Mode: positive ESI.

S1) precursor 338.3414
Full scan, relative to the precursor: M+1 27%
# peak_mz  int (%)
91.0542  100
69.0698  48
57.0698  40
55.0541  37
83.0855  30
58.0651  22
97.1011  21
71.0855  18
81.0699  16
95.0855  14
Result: A weak lead: FA 22:1 amide, C22H43NO, [M+H]+. tR 0.8 min. Collision energy 50.
Assigned peaks: 97.1011 = C7H13+; 95.0855 = C7H11+; 91.0542 = C7H7+; 83.0855 = C6H11+; 81.0699 = C6H9+; 71.0855 = C5H11+; 69.0698 = C5H9+; 58.0651 = C3H8N+; 57.0698 = C4H9+; 55.0541 = C4H7+

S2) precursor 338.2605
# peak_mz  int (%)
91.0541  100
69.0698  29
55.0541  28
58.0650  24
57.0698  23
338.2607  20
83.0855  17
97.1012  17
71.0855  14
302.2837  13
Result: Best ion formula, uncertain: C21H37ClN+. The call may need more than this one scan. The spectrum may be mixed. tR 0.8 min. Collision energy 50.
Assigned peaks: 338.2607 = C21H37ClN+ (precursor); 302.2837 = C21H36N+ (HCl lost); 97.1012 = C7H13+; 91.0541 = C7H7+; 83.0855 = C6H11+; 71.0855 = C5H11+; 69.0698 = C5H9+; 58.0650 = C3H8N+; 57.0698 = C4H9+; 55.0541 = C4H7+

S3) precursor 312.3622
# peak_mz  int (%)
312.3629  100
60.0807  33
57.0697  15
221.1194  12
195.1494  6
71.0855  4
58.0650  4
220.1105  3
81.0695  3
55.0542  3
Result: Likely trimethyl(octadecyl)azanium, CCCCCCCCCCCCCCCCCC[N+](C)(C)C or a close isomer (C21H46N, [M]+). Class: Organonitrogen compounds. The spectrum may be mixed. tR 0.8 min. Collision energy 50.
Assigned peaks: 312.3629 = C21H46N+ (precursor); 71.0855 = C5H11+; 60.0807 = C3H10N+; 58.0650 = C3H8N+; 57.0697 = C4H9+; 55.0542 = C4H7+
Possible structures for C21H46N [M]+ (probability): trimethyl(octadecyl)azanium, CCCCCCCCCCCCCCCCCC[N+](C)(C)C (0.73); not listed (0.27)

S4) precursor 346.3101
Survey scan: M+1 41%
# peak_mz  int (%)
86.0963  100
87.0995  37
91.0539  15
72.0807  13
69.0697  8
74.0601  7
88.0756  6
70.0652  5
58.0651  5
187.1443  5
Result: Best ion formula, uncertain: C23H40NO+. tR 0.8 min. Collision energy 50.
Assigned peaks: 91.0539 = C7H7+; 88.0756 = C4H10NO+; 86.0963 = C5H12N+; 74.0601 = C3H8NO+; 72.0807 = C4H10N+; 70.0652 = C4H8N+; 69.0697 = C5H9+; 58.0651 = C3H8N+

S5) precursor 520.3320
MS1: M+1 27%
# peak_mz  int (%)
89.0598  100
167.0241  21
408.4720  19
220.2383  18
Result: Likely undecaethylene glycol, OCCOCCOCCOCCOCCOCCOCCOCCOCCOCCOCCO (C22H46O12, [M+NH4]+). tR 1.5 min. Collision energy 50.
Assigned peaks: 89.0598 = C4H9O2+
Possible structures for C22H46O12 [M+NH4]+ (probability): undecaethylene glycol, OCCOCCOCCOCCOCCOCCOCCOCCOCCOCCOCCO (0.83); not listed (0.17)

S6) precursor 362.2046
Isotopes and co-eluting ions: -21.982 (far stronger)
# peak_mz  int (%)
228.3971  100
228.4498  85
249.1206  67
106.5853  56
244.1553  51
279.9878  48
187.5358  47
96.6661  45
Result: Best ion formula, uncertain: C17H29N3NaO4+. This scan alone may not settle the call. Some main peaks are unassigned, so the spectrum may be mixed. tR 1.5 min. Collision energy 50.

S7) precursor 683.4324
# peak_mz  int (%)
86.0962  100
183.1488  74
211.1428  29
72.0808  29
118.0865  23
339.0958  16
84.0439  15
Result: Best ion formula, uncertain: C33H59N6O9+. The spectrum may be mixed. tR 1.7 min. Collision energy 50.
Assigned peaks: 339.0958 = C16H13N5O4+•; 211.1428 = C9H17N5O+•; 183.1488 = C10H19N2O+; 118.0865 = C5H12NO2+; 86.0962 = C5H12N+; 84.0439 = C4H6NO+; 72.0808 = C4H10N+

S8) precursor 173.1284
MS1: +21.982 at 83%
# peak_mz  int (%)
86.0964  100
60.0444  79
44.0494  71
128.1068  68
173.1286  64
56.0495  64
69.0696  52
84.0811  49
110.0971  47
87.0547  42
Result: Likely formula C8H16N2O2 ([M+H]+, ion C8H17N2O2+). tR 3.0 min. Collision energy 50.
Assigned peaks: 173.1286 = C8H17N2O2+ (precursor); 128.1068 = C7H14NO+ (CH3NO lost); 110.0971 = C7H12N+ (CH5NO2 lost); 87.0547 = C3H7N2O+ (C5H10O lost); 86.0964 = C5H12N+ (C3H5NO2 lost); 84.0811 = C5H10N+ (C3H7NO2 lost); 69.0696 = C5H9+; 60.0444 = C2H6NO+; 56.0495 = C3H6N+; 44.0494 = C2H6N+

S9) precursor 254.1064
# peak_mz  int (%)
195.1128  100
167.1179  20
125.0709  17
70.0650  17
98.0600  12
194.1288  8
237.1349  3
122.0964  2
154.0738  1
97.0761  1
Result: By mass alone: 167.1179 C9H15N2O+, 125.0709 C6H9N2O+, 98.0600 C5H8NO+, 70.0650 C4H8N+. Often a marker: 70.0650 (proline immonium); isomers are possible. The spectrum may be mixed. tR 5.1 min. Collision energy 50.

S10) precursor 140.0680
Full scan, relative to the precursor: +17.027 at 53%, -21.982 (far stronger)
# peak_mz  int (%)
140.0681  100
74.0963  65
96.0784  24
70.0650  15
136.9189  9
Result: Best ion formula, uncertain: C5H11NNaO2+. tR 5.7 min. Collision energy 50.

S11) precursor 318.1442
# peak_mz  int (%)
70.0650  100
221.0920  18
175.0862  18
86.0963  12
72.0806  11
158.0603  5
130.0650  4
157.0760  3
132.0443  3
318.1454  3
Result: By mass alone: 86.0963 C5H12N+, 72.0806 C4H10N+, 70.0650 C4H8N+. Often a marker: 70.0650 (proline immonium); isomers are possible. The spectrum may be mixed. tR 6.8 min. Collision energy 50.

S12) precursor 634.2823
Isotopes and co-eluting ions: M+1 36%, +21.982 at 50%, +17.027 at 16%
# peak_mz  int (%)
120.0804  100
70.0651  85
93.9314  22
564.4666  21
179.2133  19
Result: By mass alone: 120.0804 C8H10N+, 70.0651 C4H8N+. Often a marker: 120.0804 (phenylalanine immonium), 70.0651 (proline immonium); isomers are possible. Candidate ion formulas, none certain: C25H49NO15P+ (score 0.15, explains 58%). tR 8.6 min. Collision energy 50.

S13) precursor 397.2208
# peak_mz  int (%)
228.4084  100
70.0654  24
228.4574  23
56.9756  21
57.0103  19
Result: Best ion formula, uncertain: C17H34KN4O4+. This ion alone may not settle the call. Some main peaks are unassigned, so the spectrum may be mixed. tR 9.1 min. Collision energy 50.

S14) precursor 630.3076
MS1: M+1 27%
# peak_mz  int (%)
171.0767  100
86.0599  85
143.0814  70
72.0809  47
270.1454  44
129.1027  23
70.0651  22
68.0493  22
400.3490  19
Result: By mass alone: 171.0767 C7H11N2O3+, 143.0814 C6H11N2O2+, 86.0599 C4H8NO+, 72.0809 C4H10N+, 70.0651 C4H8N+, 68.0493 C4H6N+. Often a marker: 70.0651 (proline immonium); isomers are possible. Candidate ion formulas, none certain: C25H48N3O15+ (score 0.20, explains 85%). tR 9.8 min. Collision energy 50.

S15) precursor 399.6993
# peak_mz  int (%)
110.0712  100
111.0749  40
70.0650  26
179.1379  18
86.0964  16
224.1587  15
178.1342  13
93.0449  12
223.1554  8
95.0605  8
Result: By mass alone: 110.0712 C5H8N3+, 95.0605 C5H7N2+, 93.0449 C5H5N2+, 86.0964 C5H12N+, 70.0650 C4H8N+. Often a marker: 110.0712 (histidine immonium), 86.0964 (leucine or isoleucine immonium), 70.0650 (proline immonium); isomers are possible. The spectrum may be mixed. tR 10.2 min. Collision energy 50.

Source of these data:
Organism: Escherichia coli
Mass spectrometer: Thermo Orbitrap Exploris 240
Sample: material: culture supernatant; time: 4 h; strain: clinical isolate; dose: 4x MIC
Project: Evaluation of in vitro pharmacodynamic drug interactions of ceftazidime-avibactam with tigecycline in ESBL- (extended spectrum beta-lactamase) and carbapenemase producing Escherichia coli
